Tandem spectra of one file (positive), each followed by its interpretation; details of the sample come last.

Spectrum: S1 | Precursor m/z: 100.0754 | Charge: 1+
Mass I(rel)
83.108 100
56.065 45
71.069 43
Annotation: Tentative composition C5H10NO+. This scan alone may not settle the call. Some main peaks are unassigned, so the spectrum may be mixed. Observed at 8.7 min.

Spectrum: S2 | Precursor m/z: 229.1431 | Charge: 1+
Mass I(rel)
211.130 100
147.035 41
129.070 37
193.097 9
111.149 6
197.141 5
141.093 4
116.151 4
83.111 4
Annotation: Tentative composition C12H21O4+. This scan alone may not settle the call. Observed at 8.7 min.

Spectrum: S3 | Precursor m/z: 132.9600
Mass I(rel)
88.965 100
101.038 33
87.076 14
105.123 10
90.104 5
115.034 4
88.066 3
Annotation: Likely inorganic or metal-containing ion. This scan alone may not settle the call. Observed at 8.8 min.

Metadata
MS platform: LTQ Orbitrap Velos (Thermo Scientific)
Preparation in this study: Plasma extraction, reverse phase LC-MS on LTQ Orbitrap Velos, positive electrospray ionization, two analytical batches with pooled QC injections.
Run type: pooled QC
Dataset: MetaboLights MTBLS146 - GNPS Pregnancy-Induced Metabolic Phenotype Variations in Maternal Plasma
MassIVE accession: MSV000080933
